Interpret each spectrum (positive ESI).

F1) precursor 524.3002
[339.2911,1.000] "C21H39O3+"
[184.0726,0.333] "C5H15NO4P+"
[340.2921,0.177]
[352.2880,0.166]
[173.0202,0.134]
[98.9801,0.133]
[155.0073,0.107]
[106.0460,0.067]
[237.1062,0.064]
[88.0356,0.063]
[97.0982,0.063]
[109.0967,0.062]
[69.0653,0.059]
[107.0815,0.048]
Interpretation: Ion C24H47NO9P+, likely [M+H]+ of C24H46NO9P; structure open. Class: Glycerophospholipids. A better scan would help confirm this. (p = 0.80). tR 7.9 min.

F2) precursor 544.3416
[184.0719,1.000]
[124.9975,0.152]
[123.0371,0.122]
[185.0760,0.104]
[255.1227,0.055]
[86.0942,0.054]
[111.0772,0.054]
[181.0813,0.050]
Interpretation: The ion is C28H51NO7P+. A better scan would help confirm this. tR 7.4 min.

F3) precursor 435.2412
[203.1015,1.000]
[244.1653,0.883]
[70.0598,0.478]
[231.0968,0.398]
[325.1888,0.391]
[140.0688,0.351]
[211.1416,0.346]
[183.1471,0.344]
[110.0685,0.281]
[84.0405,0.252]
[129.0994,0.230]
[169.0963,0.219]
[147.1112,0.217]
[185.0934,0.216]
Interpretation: Reads as magnesium adduct ion (MgC15H38N3O8Na+). (p = 0.59). tR 3.1 min.

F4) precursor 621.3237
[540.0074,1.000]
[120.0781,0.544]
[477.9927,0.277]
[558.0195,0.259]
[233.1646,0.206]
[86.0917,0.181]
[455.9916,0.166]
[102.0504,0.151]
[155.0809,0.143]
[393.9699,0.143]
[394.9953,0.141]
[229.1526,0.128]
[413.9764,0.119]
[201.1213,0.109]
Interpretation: Best ion formula, uncertain: C29H45N6O9+. A better scan would help confirm this. Some main peaks are unassigned, so the spectrum may be mixed. tR 3.9 min.

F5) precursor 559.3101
[201.1227,1.000]
[101.0670,0.415]
[84.0396,0.201]
[86.0913,0.198]
[313.1876,0.180]
[214.1546,0.176] "C10H20N3O2+"
[229.1160,0.165] "C5H17N4O6+"
[202.1241,0.161]
[357.1775,0.153] "C15H25N4O6+"
[197.1287,0.133] "C10H17N2O2+"
[196.1432,0.077]
[70.0596,0.077]
[136.0735,0.072]
[224.1378,0.062]
Interpretation: Ion C24H43N6O9+, likely [M+H]+ of C24H42N6O9; structure open. (p = 0.73). tR 3.6 min.

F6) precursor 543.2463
[120.0774,1.000] "C3H10N3O2+"
[249.1227,0.539] "C13H17N2O3+"
[166.0833,0.252] "C4H12N3O4+"
[277.1179,0.248] "C14H17N2O4+"
[113.0658,0.198]
[267.1295,0.198] "C8H19N4O6+"
[136.0729,0.185]
[86.0923,0.143]
[213.0878,0.118] "C9H13N2O4+"
[360.1499,0.109]
[110.0664,0.108]
[293.1372,0.104]
[70.0601,0.099]
[215.1357,0.097]
Interpretation: Ion C27H35N4O8+, likely [M+H]+ of C27H34N4O8; structure open. A better scan would help confirm this. (p = 0.77). tR 3.9 min.

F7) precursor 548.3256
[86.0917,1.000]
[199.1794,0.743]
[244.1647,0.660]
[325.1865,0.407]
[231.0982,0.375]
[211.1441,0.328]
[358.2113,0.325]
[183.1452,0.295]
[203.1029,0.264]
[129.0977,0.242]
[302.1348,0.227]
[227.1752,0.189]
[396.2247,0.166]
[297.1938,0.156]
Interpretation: Best ion formula, uncertain: C27H50NO8S+. The call may need more than this one scan. Some main peaks are unassigned, so the spectrum may be mixed. tR 3.7 min.

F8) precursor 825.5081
[486.2563,1.000] "C21H36N5O8+"
[284.1266,0.530] "C13H14N7O+"
[397.2098,0.511]
[227.1737,0.473] "C8H19N8+"
[487.2632,0.269]
[369.2123,0.264]
[599.3414,0.191]
[155.0788,0.177]
[256.1280,0.163]
[199.1768,0.139]
[488.2648,0.127]
[285.1303,0.108]
[86.0908,0.098]
[340.2608,0.090] "C18H34N3O3+"
Interpretation: Best ion formula, uncertain: C39H69N8O11+. (p = 0.76). tR 4.7 min.

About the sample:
Source: Homo sapiens
Instrument: maXis
Preparation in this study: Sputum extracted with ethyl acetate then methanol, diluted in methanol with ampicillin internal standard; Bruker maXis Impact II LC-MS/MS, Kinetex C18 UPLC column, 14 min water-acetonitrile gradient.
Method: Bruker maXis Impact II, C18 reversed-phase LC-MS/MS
Extract: ethyl acetate and methanol
Material: sputum
Clinical group: cystic fibrosis
Study: Longitudinal CF Sputum Samples
Accession: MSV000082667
